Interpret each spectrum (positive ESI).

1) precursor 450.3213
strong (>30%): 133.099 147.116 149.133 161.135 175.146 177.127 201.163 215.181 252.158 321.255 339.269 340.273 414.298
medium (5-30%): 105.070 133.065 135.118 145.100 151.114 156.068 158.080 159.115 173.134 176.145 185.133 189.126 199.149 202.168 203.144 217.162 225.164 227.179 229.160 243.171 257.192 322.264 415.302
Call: The ion is C26H44NO5+. This scan alone may not settle the call. It comes off at 444 s.

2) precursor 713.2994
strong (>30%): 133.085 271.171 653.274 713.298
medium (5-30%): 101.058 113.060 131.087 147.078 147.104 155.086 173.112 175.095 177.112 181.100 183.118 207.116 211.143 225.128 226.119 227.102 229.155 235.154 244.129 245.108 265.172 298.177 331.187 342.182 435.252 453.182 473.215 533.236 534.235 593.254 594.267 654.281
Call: Losses from the precursor: C6H12O6 to 533.236. By mass alone: 155.086 C12H11+, 113.060 C6H9O2+. Formula: undetermined. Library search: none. It comes off at 445 s.

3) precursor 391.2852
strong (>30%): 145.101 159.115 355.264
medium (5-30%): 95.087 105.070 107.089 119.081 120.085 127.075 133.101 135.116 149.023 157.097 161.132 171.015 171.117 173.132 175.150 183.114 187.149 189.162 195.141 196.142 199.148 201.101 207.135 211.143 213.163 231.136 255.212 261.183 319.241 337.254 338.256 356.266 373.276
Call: Likely formula C24H38O4 ([M+H]+, ion C24H39O4+). Class: Steroids and steroid derivatives. This scan alone may not settle the call. Confidence 0.75. It comes off at 448 s.
Candidates for C24H38O4 [M+H]+, with the chance of each: CC(CCC(=O)O)C1CCC2C3CC(=O)C4CC(O)CCC4(C)C3CCC12C, p=0.08; 3beta,7beta-Dihydroxychol-5-en-24-oic Acid, CC(CCC(=O)O)C1CCC2C3C(O)C=C4CC(O)CCC4(C)C3CCC12C, p=0.05; something else, p=0.87
Annotated peaks: 105.070 C8H9+; 127.075 C7H11O2+; 133.101 C10H13+; 145.101 C11H13+; 149.023 C8H5O3+; 161.132 C12H17+; 171.117 C13H15+; 173.132 C13H17+; 187.149 C14H19+; 199.148 C15H19+; 213.163 C16H21+; 319.241 C24H31+; 337.254 C24H33O+; 355.264 C24H35O2+

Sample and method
Organism: Cutibacterium acnes
MS platform: maXis
Study design: Monocultures and cocultures of the skin bacteria Cutibacterium acnes and Staphylococcus aureus were grown anaerobically in BHI medium with XAD16 resin. The study asks how coculture changes the secreted metabolite profile compared with monocultures and medium controls.
Sample metadata: treatment: monoculture; method: C18 reversed phase, maXis Q-TOF, ESI positive; material: culture XAD16 extract; medium: BHI with XAD16; extract: methanol-water (4:1); setting: anaerobic; strain: KPA171202
Study: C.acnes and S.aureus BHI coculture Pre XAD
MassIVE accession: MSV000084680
